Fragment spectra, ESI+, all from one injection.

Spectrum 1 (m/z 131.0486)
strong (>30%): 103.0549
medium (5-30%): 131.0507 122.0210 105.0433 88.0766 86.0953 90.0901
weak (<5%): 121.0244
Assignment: Likely formula C9H6O ([M+H]+, ion C9H7O+). This scan alone may not settle the call. Retention time: 0.7 min.
Ranked candidates: Cinnamic acid, O=C(O)C=Cc1ccccc1 as [M+H-H2O]+ 0.13; 2H-cyclopropa[g][1]benzofuran, C1=c2ccc3c(c21)OCC=3 as [M+H]+ 0.04; something else 0.83
Peak formulas, by exact mass: m/z 103.0549 C8H7+

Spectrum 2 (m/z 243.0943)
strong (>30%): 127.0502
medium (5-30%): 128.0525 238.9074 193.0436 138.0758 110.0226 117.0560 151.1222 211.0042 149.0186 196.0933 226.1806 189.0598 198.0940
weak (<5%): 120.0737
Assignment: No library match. Formula: undetermined. Retention time: 0.8 min.

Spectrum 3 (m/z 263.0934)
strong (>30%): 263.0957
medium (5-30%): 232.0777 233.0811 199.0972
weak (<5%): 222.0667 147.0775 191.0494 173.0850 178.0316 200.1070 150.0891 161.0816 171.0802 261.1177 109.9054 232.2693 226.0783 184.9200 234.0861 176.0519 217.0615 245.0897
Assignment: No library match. Formula: undetermined. Retention time: 1.2 min.

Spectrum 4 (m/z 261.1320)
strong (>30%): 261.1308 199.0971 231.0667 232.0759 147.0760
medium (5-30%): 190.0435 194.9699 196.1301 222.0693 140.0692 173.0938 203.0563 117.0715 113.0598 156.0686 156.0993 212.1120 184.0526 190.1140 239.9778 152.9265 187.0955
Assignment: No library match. Formula: undetermined. Small ions: 113.0598 C6H9O2+. Retention time: 1.2 min.

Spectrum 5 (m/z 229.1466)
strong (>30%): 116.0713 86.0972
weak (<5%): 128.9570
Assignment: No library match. Formula: undetermined. Small ions: 86.0972 C5H12N+. Possible markers: 86.0972 (leucine or isoleucine immonium). Retention time: 1.8 min.

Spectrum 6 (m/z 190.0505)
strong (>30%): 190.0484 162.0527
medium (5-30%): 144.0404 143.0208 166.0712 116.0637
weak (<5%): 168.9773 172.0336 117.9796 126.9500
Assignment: Tentative composition C10H8NO3+. Retention time: 2.0 min.

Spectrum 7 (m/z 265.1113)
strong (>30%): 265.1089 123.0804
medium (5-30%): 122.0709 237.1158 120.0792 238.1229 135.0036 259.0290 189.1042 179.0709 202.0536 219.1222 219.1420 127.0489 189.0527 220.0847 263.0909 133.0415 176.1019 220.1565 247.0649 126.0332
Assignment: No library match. Formula: undetermined. Losses from the precursor: CO to 237.1158. Small ions: 123.0804 C8H11O+. Retention time: 2.2 min.

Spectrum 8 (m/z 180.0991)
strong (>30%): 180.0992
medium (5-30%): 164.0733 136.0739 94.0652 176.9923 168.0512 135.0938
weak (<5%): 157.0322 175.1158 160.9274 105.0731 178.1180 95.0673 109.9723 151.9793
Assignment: Tentative composition C8H15NNaO2+. This scan alone may not settle the call. Retention time: 2.3 min.

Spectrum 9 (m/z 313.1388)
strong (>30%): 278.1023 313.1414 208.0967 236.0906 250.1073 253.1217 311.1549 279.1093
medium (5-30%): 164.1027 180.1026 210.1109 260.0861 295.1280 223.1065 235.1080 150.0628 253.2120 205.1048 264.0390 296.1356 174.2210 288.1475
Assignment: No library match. Candidate ion formulas, none certain: C14H21N2O6+ (score 0.83, explains 66%). The first would be C14H20N2O6 as [M+H]+. Assuming C14H21N2O6+: main product ions: 295.1280 C14H19N2O5+, 278.1023 C14H16NO5+, 250.1073 C13H16NO4+, 236.0906 C12H14NO4+, 235.1080 C12H15N2O3+, 223.1065 C11H15N2O3+, 210.1109 C11H16NO3+, 208.0967 C11H14NO3+, 180.1026 C10H14NO2+. Losses from the precursor: H2O to 295.1280, H2O + NH3 to 278.1023. Retention time: 2.4 min.

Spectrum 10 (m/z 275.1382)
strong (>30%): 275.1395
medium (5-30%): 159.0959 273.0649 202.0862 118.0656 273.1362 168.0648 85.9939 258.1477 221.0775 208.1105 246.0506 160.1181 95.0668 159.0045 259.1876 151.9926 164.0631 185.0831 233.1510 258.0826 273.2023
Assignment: Tentative composition C15H19N2O3+. This scan alone may not settle the call. Retention time: 2.5 min.

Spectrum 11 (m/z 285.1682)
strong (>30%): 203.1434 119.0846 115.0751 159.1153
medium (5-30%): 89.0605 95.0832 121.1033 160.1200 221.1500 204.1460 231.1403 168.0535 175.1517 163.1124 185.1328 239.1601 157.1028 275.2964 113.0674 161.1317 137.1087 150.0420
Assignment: Tentative composition C15H25O5+. Retention time: 2.9 min.
Peak formulas, by exact mass: m/z 203.1434 C14H19O+; m/z 185.1328 C14H17+; m/z 163.1124 C11H15O+; m/z 161.1317 C12H17+; m/z 119.0846 C9H11+; m/z 115.0751 C6H11O2+; m/z 89.0605 C4H9O2+

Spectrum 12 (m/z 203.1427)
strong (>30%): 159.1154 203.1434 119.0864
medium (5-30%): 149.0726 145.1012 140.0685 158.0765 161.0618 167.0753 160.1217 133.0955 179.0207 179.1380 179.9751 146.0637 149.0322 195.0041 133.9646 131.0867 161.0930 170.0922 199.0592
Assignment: The ion is C14H19O+. This scan alone may not settle the call. Retention time: 2.9 min.

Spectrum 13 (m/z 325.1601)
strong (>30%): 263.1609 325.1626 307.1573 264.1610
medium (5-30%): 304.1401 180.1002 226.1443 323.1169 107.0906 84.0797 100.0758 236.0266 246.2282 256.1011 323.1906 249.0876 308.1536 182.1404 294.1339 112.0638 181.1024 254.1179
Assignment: Tentative composition C15H26NaO6+. This scan alone may not settle the call. Retention time: 2.9 min.
Peak formulas, by exact mass: m/z 325.1626 precursor; m/z 263.1609 C14H24NaO3+

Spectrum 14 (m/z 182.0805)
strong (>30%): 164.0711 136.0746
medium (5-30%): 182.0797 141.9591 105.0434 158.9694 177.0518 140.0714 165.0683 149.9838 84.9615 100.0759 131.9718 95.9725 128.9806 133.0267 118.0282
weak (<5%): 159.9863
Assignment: Likely formula C9H11NO3 ([M+H]+, ion C9H12NO3+). This scan alone may not settle the call. Retention time: 3.0 min.
Peak formulas, by exact mass: m/z 182.0797 precursor; m/z 164.0711 C9H10NO2+; m/z 136.0746 C8H10NO+; m/z 118.0282 C7H4NO+; m/z 100.0759 C5H10NO+

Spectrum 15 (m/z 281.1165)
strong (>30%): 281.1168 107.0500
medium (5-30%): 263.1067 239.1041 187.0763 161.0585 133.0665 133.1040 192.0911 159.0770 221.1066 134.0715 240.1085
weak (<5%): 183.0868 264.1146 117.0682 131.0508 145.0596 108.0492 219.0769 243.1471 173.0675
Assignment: The ion is C18H17O3+. This scan alone may not settle the call. Retention time: 3.2 min.

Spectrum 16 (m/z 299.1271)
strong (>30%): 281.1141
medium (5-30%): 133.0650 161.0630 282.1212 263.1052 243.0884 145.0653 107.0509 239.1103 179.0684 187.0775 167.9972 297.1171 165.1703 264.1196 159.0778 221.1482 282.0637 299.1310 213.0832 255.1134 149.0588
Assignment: The ion is C18H19O4+. Some main peaks are unassigned, so the spectrum may be mixed. Retention time: 3.2 min.

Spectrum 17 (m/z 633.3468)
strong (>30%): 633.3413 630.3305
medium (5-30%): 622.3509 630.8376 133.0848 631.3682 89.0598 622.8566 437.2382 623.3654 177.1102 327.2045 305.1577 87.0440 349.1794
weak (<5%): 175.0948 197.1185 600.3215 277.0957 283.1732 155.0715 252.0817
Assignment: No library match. Formula: undetermined. Small ions: 89.0598 C4H9O2+, 87.0440 C4H7O2+. Possible markers: 89.0598 (polyethylene glycol unit). Retention time: 3.4 min.

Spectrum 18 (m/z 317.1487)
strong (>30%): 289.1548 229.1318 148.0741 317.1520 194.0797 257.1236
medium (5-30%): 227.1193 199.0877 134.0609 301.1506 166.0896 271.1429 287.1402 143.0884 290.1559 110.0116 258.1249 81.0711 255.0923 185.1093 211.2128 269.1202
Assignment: The ion is C17H21N2O4+. This scan alone may not settle the call. Retention time: 3.5 min.

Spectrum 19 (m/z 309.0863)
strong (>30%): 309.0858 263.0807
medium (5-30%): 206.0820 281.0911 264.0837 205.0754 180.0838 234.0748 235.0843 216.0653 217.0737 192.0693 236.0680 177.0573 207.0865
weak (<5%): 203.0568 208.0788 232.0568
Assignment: [M+H]+ of C17H12N2O4, probably Flazin, O=C(O)c1cc2c([nH]c3ccccc32)c(-c2ccc(CO)o2)n1. Likely class: Harmala alkaloids. Retention time: 3.7 min.
Ranked candidates for C17H12N2O4 [M+H]+: Flazin, O=C(O)c1cc2c([nH]c3ccccc32)c(-c2ccc(CO)o2)n1 0.79; something else 0.21
Peak formulas, by exact mass: m/z 309.0858 precursor; m/z 281.0911 C16H13N2O3+; m/z 263.0807 C16H11N2O2+; m/z 216.0653 C12H10NO3+; m/z 205.0754 C14H9N2+

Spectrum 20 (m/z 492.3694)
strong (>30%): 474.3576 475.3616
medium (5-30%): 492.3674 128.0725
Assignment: Likely formula C29H49NO5 ([M+H]+, ion C29H50NO5+). Likely class: Steroids and steroid derivatives. Retention time: 3.7 min.
Peak formulas, by exact mass: m/z 492.3674 precursor; m/z 474.3576 C29H48NO4+

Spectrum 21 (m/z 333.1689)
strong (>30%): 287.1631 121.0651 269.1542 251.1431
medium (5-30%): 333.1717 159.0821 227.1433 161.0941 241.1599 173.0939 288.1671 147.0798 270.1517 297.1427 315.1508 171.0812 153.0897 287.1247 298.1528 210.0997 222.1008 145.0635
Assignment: Likely formula C19H24O5 ([M+H]+, ion C19H25O5+). This scan alone may not settle the call. Retention time: 3.7 min.
Peak formulas, by exact mass: m/z 333.1717 precursor; m/z 287.1631 C18H23O3+; m/z 269.1542 C18H21O2+; m/z 251.1431 C18H19O+; m/z 227.1433 C16H19O+; m/z 153.0897 C9H13O2+; m/z 147.0798 C10H11O+; m/z 145.0635 C10H9O+; m/z 121.0651 C8H9O+

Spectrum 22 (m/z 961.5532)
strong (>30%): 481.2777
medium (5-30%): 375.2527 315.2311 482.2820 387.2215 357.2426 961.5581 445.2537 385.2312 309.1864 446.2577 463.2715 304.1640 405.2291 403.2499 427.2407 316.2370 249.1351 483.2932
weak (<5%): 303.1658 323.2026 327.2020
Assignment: Tentative composition C52H81O16+. Retention time: 3.7 min.
Peak formulas, by exact mass: m/z 961.5581 precursor; m/z 483.2932 C26H43O8+; m/z 481.2777 C26H41O8+; m/z 445.2537 C33H33O+; m/z 427.2407 C33H31+; m/z 387.2215 C16H35O10+; m/z 375.2527 C23H35O4+; m/z 357.2426 C23H33O3+; m/z 327.2020 C14H31O8+; m/z 315.2311 C21H31O2+

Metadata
Species: Homo sapiens
Mass spectrometer: maXis
Study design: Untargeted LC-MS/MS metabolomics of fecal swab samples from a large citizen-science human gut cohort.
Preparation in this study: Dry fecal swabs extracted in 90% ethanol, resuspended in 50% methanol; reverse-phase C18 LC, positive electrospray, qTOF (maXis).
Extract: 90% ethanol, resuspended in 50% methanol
Clinical group: unhealthy (not otherwise specified)
Material: feces
Data set: AmericanGut3K dataset
Tags: Fecal
